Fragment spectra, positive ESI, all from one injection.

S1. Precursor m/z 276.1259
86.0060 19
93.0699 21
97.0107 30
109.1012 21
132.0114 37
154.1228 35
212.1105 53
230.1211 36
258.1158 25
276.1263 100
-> Tentatively 2-(7-carboxyheptyl)-1,3-thiazolidine-4-carboxylic acid, O=C(O)CCCCCCCC1NC(C(=O)O)CS1 (C12H21NO4S, [M+H]+). Class: Carboxylic acids and derivatives. (p = 0.68). tR 2.8 min.
Structure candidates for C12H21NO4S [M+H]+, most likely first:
2-(7-carboxyheptyl)-1,3-thiazolidine-4-carboxylic acid, O=C(O)CCCCCCCC1NC(C(=O)O)CS1, p=68%
something else, p=32%
Assigned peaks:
86.0060 = C3H4NS+
93.0699 = C7H9+
97.0107 = C5H5S+
109.1012 = C8H13+
132.0114 = C4H6NO2S+
154.1228 = C9H16NO+
212.1105 = C11H18NOS+
230.1211 = C11H20NO2S+
258.1158 = C12H20NO3S+
276.1263 = C12H22NO4S+ precursor

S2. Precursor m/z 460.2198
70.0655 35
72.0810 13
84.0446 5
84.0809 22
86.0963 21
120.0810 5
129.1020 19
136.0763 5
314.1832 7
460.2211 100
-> Ion C25H31N3NaO4+, likely [M+Na]+ of C25H31N3O4; structure open. (p = 0.76). tR 2.9 min.
Structure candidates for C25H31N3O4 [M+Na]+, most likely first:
Dicoumaroyl Spermidine, O=C(C=Cc1ccc(O)cc1)NCCCCNCCCNC(=O)C=Cc1ccc(O)cc1, p=14%
O=C1CC(c2ccc(O)cc2)NCCCN(C(=O)C=Cc2ccc(O)cc2)CCCCN1, p=13%
Lunarine, O=C1CCC23C=CC(=O)NCCCCNCCCNC(=O)C=Cc4ccc(c2c4)OC3C1, p=8%
something else, p=65%
Assigned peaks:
70.0655 = C4H8N+
72.0810 = C4H10N+
84.0446 = C4H6NO+
84.0809 = C5H10N+
86.0963 = C5H12N+
120.0810 = C8H10N+
129.1020 = C6H13N2O+
136.0763 = C8H10NO+
314.1832 = C16H25N3NaO2+
460.2211 = C25H31N3NaO4+ precursor

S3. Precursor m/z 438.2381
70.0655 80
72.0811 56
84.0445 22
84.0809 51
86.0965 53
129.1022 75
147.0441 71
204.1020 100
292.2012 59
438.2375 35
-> Tentatively Dicoumaroyl Spermidine, O=C(C=Cc1ccc(O)cc1)NCCCCNCCCNC(=O)C=Cc1ccc(O)cc1 (C25H31N3O4, [M+H]+). (p = 0.65). tR 2.9 min.
Structure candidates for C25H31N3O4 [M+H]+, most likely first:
Dicoumaroyl Spermidine, O=C(C=Cc1ccc(O)cc1)NCCCCNCCCNC(=O)C=Cc1ccc(O)cc1, p=65%
O=C1CC(c2ccc(O)cc2)NCCCN(C(=O)C=Cc2ccc(O)cc2)CCCCN1, p=5%
NCCCNCCCCN(C(=O)C=Cc1ccc(O)cc1)C(=O)C=Cc1ccc(O)cc1, p=3%
something else, p=27%
Assigned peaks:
70.0655 = C4H8N+
72.0811 = C4H10N+
84.0445 = C4H6NO+
84.0809 = C5H10N+
86.0965 = C5H12N+
129.1022 = C6H13N2O+
147.0441 = C9H7O2+
204.1020 = C12H14NO2+
292.2012 = C16H26N3O2+
438.2375 = C25H32N3O4+ precursor

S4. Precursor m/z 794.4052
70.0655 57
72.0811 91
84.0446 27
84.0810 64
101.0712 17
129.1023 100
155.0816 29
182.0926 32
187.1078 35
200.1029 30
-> Ion C35H56N9O12+, likely [M+H]+ of C35H55N9O12; structure open. (p = 0.85). tR 2.9 min.
Assigned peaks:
70.0655 = C4H8N+
72.0811 = C4H10N+
84.0446 = C4H6NO+
84.0810 = C5H10N+
101.0712 = C4H9N2O+
129.1023 = C6H13N2O+
155.0816 = C7H11N2O2+
182.0926 = C8H12N3O2+
187.1078 = C8H15N2O3+
200.1029 = C8H14N3O3+

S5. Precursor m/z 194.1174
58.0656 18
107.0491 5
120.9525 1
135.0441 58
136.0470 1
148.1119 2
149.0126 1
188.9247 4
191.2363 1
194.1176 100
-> Tentatively (4-carboxyphenyl)methyl-trimethylazanium, C[N+](C)(C)Cc1ccc(C(=O)O)cc1 (C11H16NO2, [M]+). (p = 0.57). tR 2.9 min.
Structure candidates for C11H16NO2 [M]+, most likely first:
(4-carboxyphenyl)methyl-trimethylazanium, C[N+](C)(C)Cc1ccc(C(=O)O)cc1, p=57%
(3-carboxyphenyl)methyl-trimethylazanium, C[N+](C)(C)Cc1cccc(C(=O)O)c1, p=6%
something else, p=37%
Assigned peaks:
58.0656 = C3H8N+
107.0491 = C7H7O+
135.0441 = C8H7O2+
194.1176 = C11H16NO2+ precursor

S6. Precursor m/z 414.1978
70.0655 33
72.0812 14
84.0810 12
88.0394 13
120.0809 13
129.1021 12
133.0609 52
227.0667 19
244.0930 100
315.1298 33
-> Fragments with one fitting formula: 129.1021 C6H13N2O+, 120.0809 C8H10N+, 88.0394 C3H6NO2+, 84.0810 C5H10N+, 72.0812 C4H10N+, 70.0655 C4H8N+. Possible markers: 70.0655 (proline immonium). Tentative formulas, best first: C17H28N5O7+ 0.09. tR 2.9 min.

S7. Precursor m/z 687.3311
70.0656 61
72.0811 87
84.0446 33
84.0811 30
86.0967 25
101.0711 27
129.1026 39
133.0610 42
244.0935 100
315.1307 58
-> Ion formula probably C31H48N6NaO10+. This ion alone may not settle the call. (p = 0.70). tR 2.9 min.
Assigned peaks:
70.0656 = C4H8N+
72.0811 = C4H10N+
84.0446 = C4H6NO+
84.0811 = C5H10N+
86.0967 = C5H12N+
101.0711 = C4H9N2O+
129.1026 = C6H13N2O+
133.0610 = C4H9N2O3+
244.0935 = C9H14N3O5+

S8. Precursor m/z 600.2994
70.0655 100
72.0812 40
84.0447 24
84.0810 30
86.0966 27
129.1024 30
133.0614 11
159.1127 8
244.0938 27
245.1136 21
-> Fragments with one fitting formula: 159.1127 C7H15N2O2+, 129.1024 C6H13N2O+, 86.0966 C5H12N+, 84.0810 C5H10N+, 84.0447 C4H6NO+, 72.0812 C4H10N+, 70.0655 C4H8N+. Possible markers: 86.0966 (leucine or isoleucine immonium), 84.0810 (lysine or pipecolate immonium), 84.0447 (glutamate or glutamine fragment). tR 2.9 min.

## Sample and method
Species: Mus musculus
Instrument: Q Exactive
Study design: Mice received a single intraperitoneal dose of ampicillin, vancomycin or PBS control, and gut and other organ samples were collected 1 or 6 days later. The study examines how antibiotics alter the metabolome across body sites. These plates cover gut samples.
Extract: methanol-water (1:1)
Method: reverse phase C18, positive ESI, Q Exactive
Data set: ABX 3D Mouse Plates 1-16
Repository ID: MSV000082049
